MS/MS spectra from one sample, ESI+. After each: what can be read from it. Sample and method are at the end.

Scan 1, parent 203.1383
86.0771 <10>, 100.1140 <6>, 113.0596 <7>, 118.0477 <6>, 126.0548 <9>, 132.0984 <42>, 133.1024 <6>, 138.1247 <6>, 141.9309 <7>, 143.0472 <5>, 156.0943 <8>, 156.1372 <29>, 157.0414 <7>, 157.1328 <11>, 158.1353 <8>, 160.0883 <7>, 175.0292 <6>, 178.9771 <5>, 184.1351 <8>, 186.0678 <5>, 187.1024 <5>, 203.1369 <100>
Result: Likely formula C9H18N2O3 ([M+H]+, ion C9H19N2O3+). tR 47 s.

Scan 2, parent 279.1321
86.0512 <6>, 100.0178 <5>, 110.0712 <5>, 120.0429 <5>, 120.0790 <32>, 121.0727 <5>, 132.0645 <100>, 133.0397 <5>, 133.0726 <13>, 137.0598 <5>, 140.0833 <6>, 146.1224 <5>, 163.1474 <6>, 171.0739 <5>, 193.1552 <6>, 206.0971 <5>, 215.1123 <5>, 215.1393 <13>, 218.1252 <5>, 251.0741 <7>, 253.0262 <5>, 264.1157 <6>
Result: Likely formula C14H18N2O4 ([M+H]+, ion C14H19N2O4+). tR 49 s.
Possible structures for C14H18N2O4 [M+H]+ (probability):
  NC(Cc1ccccc1)C(=O)N1CC(O)CC1C(=O)O (38%)
  other (62%)
Peak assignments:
  m/z 163.1474 C12H19+
  m/z 137.0598 C8H9O2+
  m/z 133.0397 C7H5N2O+
  m/z 132.0645 C5H10NO3+
  m/z 120.0429 C7H6NO+

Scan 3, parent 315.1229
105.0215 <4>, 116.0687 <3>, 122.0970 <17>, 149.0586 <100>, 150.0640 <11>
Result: [M+H]+ of C18H18O5, probably Diethylene glycol dibenzoate, O=C(OCCOCCOC(=O)c1ccccc1)c1ccccc1. This scan alone may not settle the call. tR 50 s.
Possible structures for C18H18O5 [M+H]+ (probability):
  Diethylene glycol dibenzoate, O=C(OCCOCCOC(=O)c1ccccc1)c1ccccc1 (87%)
  other (13%)
Peak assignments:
  m/z 149.0586 C9H9O2+

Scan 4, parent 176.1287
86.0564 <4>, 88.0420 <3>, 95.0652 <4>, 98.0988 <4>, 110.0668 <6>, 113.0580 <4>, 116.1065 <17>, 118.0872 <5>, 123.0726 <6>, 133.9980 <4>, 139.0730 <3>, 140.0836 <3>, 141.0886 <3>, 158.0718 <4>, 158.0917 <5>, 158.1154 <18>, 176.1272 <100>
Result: Ion formula probably C8H18NO3+. tR 51 s.

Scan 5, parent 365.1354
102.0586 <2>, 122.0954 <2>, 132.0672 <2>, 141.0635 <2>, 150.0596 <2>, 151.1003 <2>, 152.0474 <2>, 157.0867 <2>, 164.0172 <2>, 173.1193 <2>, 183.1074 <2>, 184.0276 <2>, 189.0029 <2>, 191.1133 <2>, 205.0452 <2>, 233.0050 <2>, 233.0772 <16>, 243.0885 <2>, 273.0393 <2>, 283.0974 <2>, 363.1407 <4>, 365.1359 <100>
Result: Ion formula probably C20H22NaO5+. Another ion of the same compound would help confirm this. tR 52 s.

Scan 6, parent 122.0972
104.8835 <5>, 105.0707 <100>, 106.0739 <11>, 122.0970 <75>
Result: The ion is C8H12N+. This scan alone may not settle the call. tR 54 s.
Peak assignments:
  m/z 122.0970 C8H12N+ precursor
  m/z 105.0707 C8H9+ (NH3 lost)

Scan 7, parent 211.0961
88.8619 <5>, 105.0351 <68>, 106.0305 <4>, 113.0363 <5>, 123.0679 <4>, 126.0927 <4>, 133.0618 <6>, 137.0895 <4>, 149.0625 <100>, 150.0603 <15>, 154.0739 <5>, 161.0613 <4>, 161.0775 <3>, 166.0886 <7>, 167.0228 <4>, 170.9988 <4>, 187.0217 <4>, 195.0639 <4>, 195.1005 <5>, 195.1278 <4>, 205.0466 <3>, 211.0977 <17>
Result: The ion is C11H15O4+. This scan alone may not settle the call. Much of the strong signal is not assigned to this ion. tR 54 s.

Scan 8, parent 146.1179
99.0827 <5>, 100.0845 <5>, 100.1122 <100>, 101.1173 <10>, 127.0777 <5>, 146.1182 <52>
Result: The ion is C7H16NO2+. Likely class: Carboxylic acids and derivatives. This scan alone may not settle the call. tR 55 s.
Peak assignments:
  m/z 146.1182 C7H16NO2+ precursor
  m/z 100.1122 C6H14N+ (CH2O2 lost)

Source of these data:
Source: Homo sapiens
Instrument: maXis
Clinical group: deceased
Material: skin swab
Treatment: decomposition of donor body outdoors
Extract: 80% methanol
Method: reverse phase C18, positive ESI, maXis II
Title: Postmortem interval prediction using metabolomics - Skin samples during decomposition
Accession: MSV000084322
